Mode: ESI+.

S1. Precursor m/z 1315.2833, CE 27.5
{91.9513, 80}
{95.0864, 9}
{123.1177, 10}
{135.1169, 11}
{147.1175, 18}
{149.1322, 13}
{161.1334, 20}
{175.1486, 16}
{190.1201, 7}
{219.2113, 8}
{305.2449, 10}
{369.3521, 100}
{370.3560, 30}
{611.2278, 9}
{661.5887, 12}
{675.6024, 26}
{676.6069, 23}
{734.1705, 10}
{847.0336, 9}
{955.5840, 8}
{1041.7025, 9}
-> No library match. No formula scored well. Low-mass fragments fit 161.1334 C12H17+, 147.1175 C11H15+, 135.1169 C10H15+, 123.1177 C9H15+, 95.0864 C7H11+. The spectrum may be mixed. Elutes at 22.1 min.

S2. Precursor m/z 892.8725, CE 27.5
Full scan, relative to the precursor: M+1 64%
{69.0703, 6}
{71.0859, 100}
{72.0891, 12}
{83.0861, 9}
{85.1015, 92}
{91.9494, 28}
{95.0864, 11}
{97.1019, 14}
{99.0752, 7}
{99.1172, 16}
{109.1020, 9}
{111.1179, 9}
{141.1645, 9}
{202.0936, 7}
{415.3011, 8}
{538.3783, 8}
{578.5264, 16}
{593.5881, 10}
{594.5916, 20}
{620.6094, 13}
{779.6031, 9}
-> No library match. No formula scored well. Low-mass fragments fit 141.1645 C10H21+, 111.1179 C8H15+, 109.1020 C8H13+, 99.1172 C7H15+, 97.1019 C7H13+, 95.0864 C7H11+, 85.1015 C6H13+, 83.0861 C6H11+, 71.0859 C5H11+, 69.0703 C5H9+. Elutes at 22.2 min.

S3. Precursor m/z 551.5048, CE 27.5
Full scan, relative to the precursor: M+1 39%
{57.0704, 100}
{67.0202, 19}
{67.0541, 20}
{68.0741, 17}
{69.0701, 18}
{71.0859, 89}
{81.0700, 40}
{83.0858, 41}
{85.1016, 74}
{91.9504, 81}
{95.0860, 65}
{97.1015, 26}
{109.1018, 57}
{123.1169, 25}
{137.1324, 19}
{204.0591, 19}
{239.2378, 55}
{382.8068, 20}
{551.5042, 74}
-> Ion formula probably C35H67O4+. Elutes at 22.2 min.
Assigned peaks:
  551.5042 precursor
  239.2378 C16H31O+
  137.1324 C10H17+
  123.1169 C9H15+
  109.1018 C8H13+
  97.1015 C7H13+
  95.0860 C7H11+
  85.1016 C6H13+
  83.0858 C6H11+
  81.0700 C6H9+
  71.0859 C5H11+
  69.0701 C5H9+
  67.0541 C5H7+
  57.0704 C4H9+

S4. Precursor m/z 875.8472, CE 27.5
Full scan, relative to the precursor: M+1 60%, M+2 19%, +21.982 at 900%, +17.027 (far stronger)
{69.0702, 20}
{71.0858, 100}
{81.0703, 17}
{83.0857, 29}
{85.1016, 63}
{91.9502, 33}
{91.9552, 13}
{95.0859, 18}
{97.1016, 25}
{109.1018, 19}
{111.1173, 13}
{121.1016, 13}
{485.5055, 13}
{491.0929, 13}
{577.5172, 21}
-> Ion formula probably C57H111O5+. Elutes at 22.2 min.
Assigned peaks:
  577.5172 C37H69O4+
  121.1016 C9H13+
  111.1173 C8H15+
  109.1018 C8H13+
  97.1016 C7H13+
  95.0859 C7H11+
  85.1016 C6H13+
  83.0857 C6H11+
  81.0703 C6H9+
  71.0858 C5H11+
  69.0702 C5H9+

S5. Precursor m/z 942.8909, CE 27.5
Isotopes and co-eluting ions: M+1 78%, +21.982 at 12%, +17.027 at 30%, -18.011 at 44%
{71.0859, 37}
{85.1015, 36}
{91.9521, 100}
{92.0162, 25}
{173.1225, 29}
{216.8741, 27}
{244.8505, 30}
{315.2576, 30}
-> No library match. No formula scored well. Low-mass fragments fit 85.1015 C6H13+, 71.0859 C5H11+. Elutes at 22.2 min.

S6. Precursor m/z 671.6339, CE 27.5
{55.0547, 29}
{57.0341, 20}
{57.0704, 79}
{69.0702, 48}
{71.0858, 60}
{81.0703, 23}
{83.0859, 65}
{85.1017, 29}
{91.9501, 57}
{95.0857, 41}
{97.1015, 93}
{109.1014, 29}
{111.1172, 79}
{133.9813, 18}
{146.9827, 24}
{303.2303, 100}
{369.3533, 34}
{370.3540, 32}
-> Ion formula probably C45H83O3+. This ion alone may not settle the call. The spectrum may be mixed. Elutes at 22.2 min.
Assigned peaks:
  369.3533 C27H45+
  111.1172 C8H15+
  109.1014 C8H13+
  97.1015 C7H13+
  95.0857 C7H11+
  85.1017 C6H13+
  83.0859 C6H11+
  81.0703 C6H9+
  71.0858 C5H11+
  69.0702 C5H9+
  57.0704 C4H9+
  57.0341 C3H5O+
  55.0547 C4H7+

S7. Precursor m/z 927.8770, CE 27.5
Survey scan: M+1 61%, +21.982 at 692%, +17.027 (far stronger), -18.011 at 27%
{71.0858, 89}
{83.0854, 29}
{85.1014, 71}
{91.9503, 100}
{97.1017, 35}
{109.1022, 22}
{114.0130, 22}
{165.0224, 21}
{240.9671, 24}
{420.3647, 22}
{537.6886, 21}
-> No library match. No formula scored well. Low-mass fragments fit 109.1022 C8H13+, 97.1017 C7H13+, 85.1014 C6H13+, 83.0854 C6H11+, 71.0858 C5H11+. Elutes at 22.3 min.

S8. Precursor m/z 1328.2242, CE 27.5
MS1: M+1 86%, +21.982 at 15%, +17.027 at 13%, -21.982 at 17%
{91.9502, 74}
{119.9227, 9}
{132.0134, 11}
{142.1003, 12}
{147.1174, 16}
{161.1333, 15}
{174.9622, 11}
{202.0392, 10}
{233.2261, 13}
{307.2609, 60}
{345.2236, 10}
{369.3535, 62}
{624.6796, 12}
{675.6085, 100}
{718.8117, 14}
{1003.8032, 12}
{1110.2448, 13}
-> Ion formula probably C90H160NaO4+. Much of the strong signal is not assigned to this ion. Elutes at 22.3 min.

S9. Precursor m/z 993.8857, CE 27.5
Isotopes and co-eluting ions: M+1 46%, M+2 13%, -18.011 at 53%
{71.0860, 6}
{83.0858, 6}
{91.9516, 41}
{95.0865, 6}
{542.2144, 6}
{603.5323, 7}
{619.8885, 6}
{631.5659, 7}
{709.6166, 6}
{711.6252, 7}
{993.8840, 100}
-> Composition C63H118NaO6+; not identified further. This ion alone may not settle the call. Elutes at 22.3 min.

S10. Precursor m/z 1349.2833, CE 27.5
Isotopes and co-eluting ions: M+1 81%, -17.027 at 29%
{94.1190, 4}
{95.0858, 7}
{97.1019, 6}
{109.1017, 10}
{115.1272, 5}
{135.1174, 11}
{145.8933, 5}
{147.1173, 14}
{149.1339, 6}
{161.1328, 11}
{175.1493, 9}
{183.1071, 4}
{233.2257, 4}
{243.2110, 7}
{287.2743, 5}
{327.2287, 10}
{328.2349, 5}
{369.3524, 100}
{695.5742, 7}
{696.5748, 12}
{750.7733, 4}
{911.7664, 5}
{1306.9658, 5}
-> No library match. No formula scored well. Low-mass fragments fit 161.1328 C12H17+, 149.1339 C11H17+, 147.1173 C11H15+, 135.1174 C10H15+, 109.1017 C8H13+, 97.1019 C7H13+, 95.0858 C7H11+. Elutes at 22.3 min.

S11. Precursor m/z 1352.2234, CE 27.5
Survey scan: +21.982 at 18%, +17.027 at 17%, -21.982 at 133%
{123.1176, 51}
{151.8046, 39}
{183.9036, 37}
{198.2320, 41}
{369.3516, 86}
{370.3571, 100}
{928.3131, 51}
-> Tentatively SE 28:1/18:1, CCCCCCC=CCCCCCCCCCC(=O)OC1CCC2(C)C(=CCC3C2CCC2(C)C(C(C)CCC(C)C(C)C)CCC32)C1 or a related isomer (C46H80O2, [2M+Na]+). This ion alone may not settle the call. Elutes at 22.3 min.
Assigned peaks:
  123.1176 C9H15+

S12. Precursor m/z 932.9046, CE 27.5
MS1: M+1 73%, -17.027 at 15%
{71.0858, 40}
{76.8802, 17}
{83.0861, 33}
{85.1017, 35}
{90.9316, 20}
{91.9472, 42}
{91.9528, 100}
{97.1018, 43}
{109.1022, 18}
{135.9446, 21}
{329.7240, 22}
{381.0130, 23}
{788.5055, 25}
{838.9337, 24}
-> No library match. No formula scored well. Low-mass fragments fit 109.1022 C8H13+, 97.1018 C7H13+, 85.1017 C6H13+, 83.0861 C6H11+, 71.0858 C5H11+. Elutes at 22.3 min.

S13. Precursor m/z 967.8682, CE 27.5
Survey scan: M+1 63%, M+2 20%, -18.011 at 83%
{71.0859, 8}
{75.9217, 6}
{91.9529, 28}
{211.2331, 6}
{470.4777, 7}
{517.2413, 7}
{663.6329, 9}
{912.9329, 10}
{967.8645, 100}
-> Ion formula probably C61H116NaO6+. This scan alone may not settle the call. Elutes at 22.3 min.

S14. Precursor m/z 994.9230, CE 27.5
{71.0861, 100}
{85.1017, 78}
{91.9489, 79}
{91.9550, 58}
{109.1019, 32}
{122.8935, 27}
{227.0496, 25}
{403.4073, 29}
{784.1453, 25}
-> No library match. No formula scored well. Low-mass fragments fit 109.1019 C8H13+, 85.1017 C6H13+, 71.0861 C5H11+. The spectrum may be mixed. Elutes at 22.3 min.

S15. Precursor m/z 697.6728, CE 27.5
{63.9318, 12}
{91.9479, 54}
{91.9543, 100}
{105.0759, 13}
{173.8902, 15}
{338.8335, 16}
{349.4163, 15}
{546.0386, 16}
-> Ion formula probably C47H86NO2+. What was isolated is the M+1 isotope of that ion. The spectrum may be mixed. Elutes at 22.4 min.

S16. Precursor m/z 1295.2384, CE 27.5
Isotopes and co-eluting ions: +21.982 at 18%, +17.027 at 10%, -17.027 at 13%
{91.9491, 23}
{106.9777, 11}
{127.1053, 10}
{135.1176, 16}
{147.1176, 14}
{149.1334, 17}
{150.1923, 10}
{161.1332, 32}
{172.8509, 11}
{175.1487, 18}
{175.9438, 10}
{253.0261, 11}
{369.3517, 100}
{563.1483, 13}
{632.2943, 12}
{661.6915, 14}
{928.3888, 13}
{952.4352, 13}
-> [2M+NH4]+ of C44H78O2; probably CCCCCCCCCCCCCCCCC(=O)OC1CCC2(C)C(=CCC3C2CCC2(C)C(C(C)CCCC(C)C)CCC32)C1 or a near isomer. This ion alone may not settle the call. Elutes at 22.4 min.
Assigned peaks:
  369.3517 C27H45+
  175.1487 C13H19+
  161.1332 C12H17+
  149.1334 C11H17+
  147.1176 C11H15+
  135.1176 C10H15+

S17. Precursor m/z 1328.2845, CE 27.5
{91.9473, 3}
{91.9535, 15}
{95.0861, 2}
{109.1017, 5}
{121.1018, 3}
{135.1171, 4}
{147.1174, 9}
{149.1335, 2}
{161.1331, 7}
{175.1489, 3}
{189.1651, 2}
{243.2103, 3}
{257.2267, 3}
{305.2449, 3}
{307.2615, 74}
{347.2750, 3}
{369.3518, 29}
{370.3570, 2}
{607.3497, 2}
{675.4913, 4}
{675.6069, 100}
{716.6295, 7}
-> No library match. No formula scored well. Low-mass fragments fit 161.1331 C12H17+, 147.1174 C11H15+, 109.1017 C8H13+. The spectrum may be mixed. Elutes at 22.4 min.

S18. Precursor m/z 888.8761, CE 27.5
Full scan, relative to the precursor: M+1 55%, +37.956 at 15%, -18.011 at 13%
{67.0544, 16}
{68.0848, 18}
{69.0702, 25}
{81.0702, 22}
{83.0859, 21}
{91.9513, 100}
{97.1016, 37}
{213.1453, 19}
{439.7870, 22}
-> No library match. No formula scored well. Low-mass fragments fit 97.1016 C7H13+, 83.0859 C6H11+, 81.0702 C6H9+, 69.0702 C5H9+, 67.0544 C5H7+. Elutes at 22.4 min.

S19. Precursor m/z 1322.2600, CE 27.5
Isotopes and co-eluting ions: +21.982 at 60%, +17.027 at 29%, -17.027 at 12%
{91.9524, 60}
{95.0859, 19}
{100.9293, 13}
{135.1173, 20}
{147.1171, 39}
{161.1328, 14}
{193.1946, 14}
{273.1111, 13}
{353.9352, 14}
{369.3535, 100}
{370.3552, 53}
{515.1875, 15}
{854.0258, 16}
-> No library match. No formula scored well. Low-mass fragments fit 161.1328 C12H17+, 147.1171 C11H15+, 135.1173 C10H15+, 95.0859 C7H11+. Elutes at 22.4 min.

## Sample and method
Organism: Mus musculus
Instrument: Thermo Q Exactive Orbitrap
Treatment: dimethyl fumarate
Medium: control diet
Material: blood plasma
Sample: diet: ctrl; sample source: Plasma; chromatography: Reversed phase; Thermo Acclaim C30 (150 x 2.1mm,3um)
Dataset: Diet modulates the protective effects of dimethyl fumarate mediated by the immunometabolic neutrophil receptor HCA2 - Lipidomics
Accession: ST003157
